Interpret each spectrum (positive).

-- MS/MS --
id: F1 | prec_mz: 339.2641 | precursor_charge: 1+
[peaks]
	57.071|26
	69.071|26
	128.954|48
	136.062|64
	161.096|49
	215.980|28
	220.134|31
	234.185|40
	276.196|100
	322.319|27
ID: Low-mass fragments fit 161.096 C11H13O+, 136.062 C5H6N5+. It comes off at 2.7 min. Collision energy 35.

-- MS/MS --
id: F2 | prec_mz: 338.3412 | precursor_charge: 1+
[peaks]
	57.071|20 [C4H9+]
	69.071|37 [C5H9+]
	71.086|17 [C5H11+]
	81.071|18 [C6H9+]
	83.086|37 [C6H11+]
	95.086|20 [C7H11+]
	97.102|30 [C7H13+]
	303.305|14
	321.315|23
	338.341|100 [C22H44NO+ (precursor)]
ID: C22H44NO+; most likely C22H43NO as [M+H]+. No structure assigned. It comes off at 2.4 min. Collision energy 35.

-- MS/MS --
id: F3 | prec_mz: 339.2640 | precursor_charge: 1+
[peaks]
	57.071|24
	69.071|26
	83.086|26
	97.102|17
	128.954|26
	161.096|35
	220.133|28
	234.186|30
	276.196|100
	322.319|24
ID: Ranked ion formulas (unconfirmed): C19H35N2O3+, score 0.61. The first would be C19H34N2O3 as [M+H]+. Assuming C19H35N2O3+: fragment formulas: 276.196 C17H26NO2+, 234.186 C15H24NO+, 161.096 C11H13O+, 97.102 C7H13+, 83.086 C6H11+, 69.071 C5H9+, 57.071 C4H9+. It comes off at 2.3 min. Collision energy 35.

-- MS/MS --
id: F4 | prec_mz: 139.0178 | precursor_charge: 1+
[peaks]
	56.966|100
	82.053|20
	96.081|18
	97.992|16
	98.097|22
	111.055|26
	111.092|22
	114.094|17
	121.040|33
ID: Reads as calcium adduct ion (CaC4H7N2O+). A better scan would help confirm this. It comes off at 2.6 min. Collision energy 35.

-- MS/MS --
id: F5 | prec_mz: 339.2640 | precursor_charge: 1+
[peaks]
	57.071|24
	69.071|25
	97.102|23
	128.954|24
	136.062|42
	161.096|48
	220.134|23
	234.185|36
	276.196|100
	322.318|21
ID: Low-mass fragments fit 136.062 C5H6N5+, 97.102 C7H13+. It comes off at 2.8 min. Collision energy 35.

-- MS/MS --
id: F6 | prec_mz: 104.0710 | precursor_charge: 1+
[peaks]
	57.034|29 [C3H5O+]
	58.066|9 [C3H8N+]
	62.930|13
	86.061|100 [C4H8NO+]
	104.071|94 [C4H10NO2+ (precursor)]
ID: [M+H]+ of C4H9NO2, probably 3-aminoisobutanoic acid, CC(CN)C(=O)O. It comes off at 2.3 min. Collision energy 35.
Ranked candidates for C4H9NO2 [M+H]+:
3-aminoisobutanoic acid, CC(CN)C(=O)O 80%
none of these 20%

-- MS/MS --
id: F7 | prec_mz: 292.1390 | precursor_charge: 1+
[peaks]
	87.045|100 [C4H7O2+]
	105.070|7 [C8H9+]
	128.954|9
	156.805|3
	173.081|3
ID: Tentative composition C12H22NO7+. It comes off at 2.6 min. Collision energy 35.

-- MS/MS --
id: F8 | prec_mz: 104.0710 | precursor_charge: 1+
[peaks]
	57.034|28 [C3H5O+]
	62.930|14
	72.045|8 [C3H6NO+]
	77.007|5
	78.961|5
	86.061|81 [C4H8NO+]
	104.071|100 [C4H10NO2+ (precursor)]
ID: [M+H]+ of C4H9NO2, probably 3-aminoisobutanoic acid, CC(CN)C(=O)O. It comes off at 2.8 min. Collision energy 35.
Ranked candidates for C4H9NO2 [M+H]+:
3-aminoisobutanoic acid, CC(CN)C(=O)O 77%
none of these 23%

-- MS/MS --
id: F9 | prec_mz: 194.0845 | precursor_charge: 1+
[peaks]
	58.066|3 [C3H8N+]
	71.074|6
	72.081|67 [C4H10N+]
	123.011|23 [C3H7O3S+]
	135.044|10
	141.022|4
	147.080|13
	149.060|11
	194.085|100 [C7H16NO3S+ (precursor)]
ID: Tentative composition C7H16NO3S+. It comes off at 2.3 min. Collision energy 35.

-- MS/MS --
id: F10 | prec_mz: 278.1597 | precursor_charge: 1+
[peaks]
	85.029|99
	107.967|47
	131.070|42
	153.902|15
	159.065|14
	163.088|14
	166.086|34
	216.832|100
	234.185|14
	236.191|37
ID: Low-mass fragments fit 131.070 C6H11O3+, 85.029 C4H5O2+. It comes off at 2.4 min. Collision energy 35.

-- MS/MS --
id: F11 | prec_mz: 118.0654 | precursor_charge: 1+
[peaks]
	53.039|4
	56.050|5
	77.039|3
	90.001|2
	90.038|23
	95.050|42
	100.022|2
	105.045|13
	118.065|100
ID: Tentative composition C8H8N+. It comes off at 2.8 min. Collision energy 35.

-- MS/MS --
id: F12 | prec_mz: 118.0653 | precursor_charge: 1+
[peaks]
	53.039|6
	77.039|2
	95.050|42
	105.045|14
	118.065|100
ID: Tentative composition C8H8N+. It comes off at 2.2 min. Collision energy 35.

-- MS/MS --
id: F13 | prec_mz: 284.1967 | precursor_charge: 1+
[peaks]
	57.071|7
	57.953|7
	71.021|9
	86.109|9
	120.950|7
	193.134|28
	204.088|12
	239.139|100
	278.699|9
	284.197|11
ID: Tentative composition C14H26N3O3+. A better scan would help confirm this. It comes off at 2.2 min. Collision energy 35.

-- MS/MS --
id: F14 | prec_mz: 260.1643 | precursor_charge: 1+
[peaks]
	74.024|1 [C2H4NO2+]
	175.063|5 [C10H9NO2+•]
	188.071|1 [C11H10NO2+]
	188.092|1
	260.164|100 [C16H22NO2+ (precursor)]
ID: [M+H]+ of C16H21NO2; best candidate, uncertain: 2-heptyl-3-hydroxy-4(1H)-Quinolone, CCCCCCCc1nc2ccccc2c(O)c1O. It comes off at 2.2 min. Collision energy 35.
Ranked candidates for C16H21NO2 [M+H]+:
2-heptyl-3-hydroxy-4(1H)-Quinolone, CCCCCCCc1nc2ccccc2c(O)c1O 67%
none of these 33%

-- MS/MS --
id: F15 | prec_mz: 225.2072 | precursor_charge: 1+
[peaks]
	70.066|17 [C4H8N+]
	96.081|100 [C6H10N+]
	113.108|11 [C6H13N2+]
	125.021|7
	139.123|20 [C8H15N2+]
	141.016|9
	165.088|64
	193.083|19
	208.181|81 [C12H22N3+]
	225.207|71 [C12H25N4+ (precursor)]
ID: C12H25N4+; most likely C12H24N4 as [M+H]+. No structure assigned. It comes off at 2.8 min. Collision energy 35.
Ranked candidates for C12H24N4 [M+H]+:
CC1CC2NC(C)NC3NC(C)CC(N1)C23 14%
5,12-dimethyl-1,4,8,11-tetrazacyclotetradeca-4,11-diene, CC1=NCCNCCC(C)=NCCNCC1 10%
CC1CC2NC(C)CC3NC(C)CC(N1)N32 4%
none of these 72%

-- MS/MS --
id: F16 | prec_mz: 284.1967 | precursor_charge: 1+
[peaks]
	50.927|10
	57.071|11 [C4H9+]
	85.913|12
	172.960|12
	172.968|11
	193.134|36 [C11H17N2O+]
	195.152|12
	221.129|14 [C12H17N2O2+]
	239.139|100 [C12H19N2O3+]
	242.940|13
ID: Tentative composition C14H26N3O3+. This ion alone may not settle the call. It comes off at 2.8 min. Collision energy 35.

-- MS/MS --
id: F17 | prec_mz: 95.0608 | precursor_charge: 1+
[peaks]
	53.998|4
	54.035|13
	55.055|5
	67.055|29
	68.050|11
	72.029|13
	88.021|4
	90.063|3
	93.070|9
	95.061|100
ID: Neutral losses: HCN to 68.050. The spectrum may be mixed. It comes off at 2.1 min. Collision energy 35.

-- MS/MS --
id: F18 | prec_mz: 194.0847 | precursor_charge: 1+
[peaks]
	58.066|3 [C3H8N+]
	71.074|6
	72.082|67 [C4H10N+]
	123.011|22 [C3H7O3S+]
	135.044|12
	141.022|4
	147.081|11
	149.060|3
	194.085|100 [C7H16NO3S+ (precursor)]
ID: Tentative composition C7H16NO3S+. It comes off at 2.7 min. Collision energy 35.

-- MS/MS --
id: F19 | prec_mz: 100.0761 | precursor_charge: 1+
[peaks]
	55.055|2 [C4H7+]
	57.071|2 [C4H9+]
	58.029|2 [C2H4NO+]
	69.034|2 [C4H5O+]
	72.045|9 [C3H6NO+]
	72.082|1 [C4H10N+]
	82.066|7 [C5H8N+]
	83.050|6 [C5H7O+]
	83.086|4
	100.076|100 [C5H10NO+ (precursor)]
ID: C5H10NO+; most likely C5H9NO as [M+H]+. No structure assigned. It comes off at 2.5 min. Collision energy 35.
Ranked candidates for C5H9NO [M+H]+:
Butyl isocyanate, CCCCN=C=O 16%
4-ethylazetidin-2-one, CCC1CC(=O)N1 7%
none of these 77%

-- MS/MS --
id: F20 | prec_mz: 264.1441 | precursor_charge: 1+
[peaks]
	52.941|20
	60.968|19
	66.943|20
	85.029|57 [C4H5O2+]
	117.055|39 [C5H9O3+]
	122.979|20
	148.112|100 [C10H14N+]
	194.118|37
	212.039|23
	221.193|19
ID: Tentative composition C11H22NO6+. It comes off at 2.6 min. Collision energy 35.

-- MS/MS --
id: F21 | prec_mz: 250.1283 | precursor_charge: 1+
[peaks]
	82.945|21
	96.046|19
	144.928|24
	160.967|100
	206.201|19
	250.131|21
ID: Tentative composition C10H20NO6+. This ion alone may not settle the call. It comes off at 2.3 min. Collision energy 35.

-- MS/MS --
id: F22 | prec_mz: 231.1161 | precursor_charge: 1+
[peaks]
	62.983|60
	71.050|11 [C4H7O+]
	85.065|36 [C5H9O+]
	95.050|13 [C6H7O+]
	113.060|100 [C6H9O2+]
	141.001|24
	158.027|23 [C6H8NO2S+]
	184.980|11
	214.090|24 [C10H16NO2S+]
	218.767|33
ID: Tentative composition C10H19N2O2S+. It comes off at 2.6 min. Collision energy 35.

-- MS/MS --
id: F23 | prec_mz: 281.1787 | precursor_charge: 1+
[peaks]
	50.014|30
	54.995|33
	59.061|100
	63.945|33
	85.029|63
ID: Tentative composition C12H26NO6+. What was isolated is the M+1 isotope of that ion. It comes off at 2.2 min. Collision energy 35.

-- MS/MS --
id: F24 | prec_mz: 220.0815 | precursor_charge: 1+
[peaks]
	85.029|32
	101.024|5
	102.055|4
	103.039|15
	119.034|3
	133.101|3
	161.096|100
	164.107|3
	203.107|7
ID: Low-mass fragments fit 103.039 C4H7O3+, 101.024 C4H5O3+, 85.029 C4H5O2+. It comes off at 2.7 min. Collision energy 35.

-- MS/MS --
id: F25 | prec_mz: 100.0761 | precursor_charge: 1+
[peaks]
	55.019|1 [C3H3O+]
	55.055|2 [C4H7+]
	58.029|2 [C2H4NO+]
	58.066|1 [C3H8N+]
	69.034|2 [C4H5O+]
	72.045|8 [C3H6NO+]
	82.066|4 [C5H8N+]
	83.050|3 [C5H7O+]
	83.086|4
	100.076|100 [C5H10NO+ (precursor)]
ID: C5H10NO+; most likely C5H9NO as [M+H]+. No structure assigned. It comes off at 2.7 min. Collision energy 35.
Ranked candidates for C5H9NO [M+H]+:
Butyl isocyanate, CCCCN=C=O 17%
4-ethylazetidin-2-one, CCC1CC(=O)N1 7%
none of these 76%

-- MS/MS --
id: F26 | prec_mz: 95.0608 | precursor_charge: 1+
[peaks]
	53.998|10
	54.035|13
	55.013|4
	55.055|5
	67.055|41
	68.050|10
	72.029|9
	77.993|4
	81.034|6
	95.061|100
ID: Ion formula C5H7N2+; adduct and structure open. The spectrum may be mixed. It comes off at 2.4 min. Collision energy 35.

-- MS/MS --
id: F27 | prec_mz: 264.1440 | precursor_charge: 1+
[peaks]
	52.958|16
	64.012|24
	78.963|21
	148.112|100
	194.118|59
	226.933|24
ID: Tentative composition C11H22NO6+. This ion alone may not settle the call. It comes off at 2.2 min. Collision energy 35.

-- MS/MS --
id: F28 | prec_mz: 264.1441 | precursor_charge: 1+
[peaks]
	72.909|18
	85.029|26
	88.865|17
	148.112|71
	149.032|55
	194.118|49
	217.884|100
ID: Low-mass fragments fit 85.029 C4H5O2+. It comes off at 2.8 min. Collision energy 35.

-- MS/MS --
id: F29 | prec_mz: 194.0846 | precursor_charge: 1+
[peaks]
	58.066|2
	59.050|2
	70.066|2
	71.074|7
	72.082|64 [C4H10N+]
	123.011|20 [C3H7O3S+]
	135.044|10
	141.022|4
	147.081|12
	194.085|100 [C7H16NO3S+ (precursor)]
ID: Tentative composition C7H16NO3S+. It comes off at 2.1 min. Collision energy 35.

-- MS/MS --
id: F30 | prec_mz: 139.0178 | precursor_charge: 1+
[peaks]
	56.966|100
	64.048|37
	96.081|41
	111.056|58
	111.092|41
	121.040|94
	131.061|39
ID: Reads as calcium adduct ion (CaC4H7N2O+). A better scan would help confirm this. It comes off at 2.3 min. Collision energy 35.

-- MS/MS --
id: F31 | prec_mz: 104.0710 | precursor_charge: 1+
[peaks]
	57.034|29 [C3H5O+]
	57.036|4
	58.066|9 [C3H8N+]
	60.081|5 [C3H10N+]
	62.930|18
	86.032|11
	86.061|94 [C4H8NO+]
	104.071|100 [C4H10NO2+ (precursor)]
ID: [M+H]+ of C4H9NO2, probably 3-aminoisobutanoic acid, CC(CN)C(=O)O. It comes off at 2.5 min. Collision energy 35.
Ranked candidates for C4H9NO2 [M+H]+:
3-aminoisobutanoic acid, CC(CN)C(=O)O 78%
none of these 22%

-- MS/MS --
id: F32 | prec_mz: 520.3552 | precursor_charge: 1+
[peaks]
	107.967|42
	114.105|22
	207.036|22
	251.031|24
	251.047|100 [C12H12O4P+]
	287.062|48
	307.110|38 [C16H20O4P+]
	363.172|95 [C20H28O4P+]
	419.235|62 [C24H36O4P+]
	475.297|74
ID: C30H51NO4P+; most likely C30H47O4P as [M+NH4]+. No structure assigned. It comes off at 2.9 min. Collision energy 35.
Ranked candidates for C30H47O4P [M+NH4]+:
bis(2,4-ditert-butylphenyl) ethyl phosphate, CCOP(=O)(Oc1ccc(C(C)(C)C)cc1C(C)(C)C)Oc1ccc(C(C)(C)C)cc1C(C)(C)C 51%
none of these 49%

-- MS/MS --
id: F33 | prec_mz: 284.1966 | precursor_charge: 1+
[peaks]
	65.887|10
	89.869|10
	116.107|10 [C6H14NO+]
	167.971|11
	193.134|23 [C11H17N2O+]
	194.952|10
	221.129|18 [C12H17N2O2+]
	239.139|100 [C12H19N2O3+]
	267.171|12 [C14H23N2O3+]
	284.198|12 [C14H26N3O3+ (precursor)]
ID: Tentative composition C14H26N3O3+. This ion alone may not settle the call. It comes off at 2.6 min. Collision energy 35.

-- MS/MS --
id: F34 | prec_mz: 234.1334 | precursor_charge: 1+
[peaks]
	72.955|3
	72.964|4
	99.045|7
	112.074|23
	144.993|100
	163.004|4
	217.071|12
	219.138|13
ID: Tentative composition C10H20NO5+. This ion alone may not settle the call. It comes off at 2.6 min. Collision energy 35.

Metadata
Instrument: Q Exactive
Study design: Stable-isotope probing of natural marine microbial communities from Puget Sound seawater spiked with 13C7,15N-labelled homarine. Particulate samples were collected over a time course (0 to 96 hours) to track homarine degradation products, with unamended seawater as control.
Material: standard mix of compounds in water
Method: HILIC positive mode DDA
Run type: standard
Sample: chromatography: HILIC; SeQuant ZIC- pHILIC (150 x 2.1mm,5um); sample source: Standards
Study: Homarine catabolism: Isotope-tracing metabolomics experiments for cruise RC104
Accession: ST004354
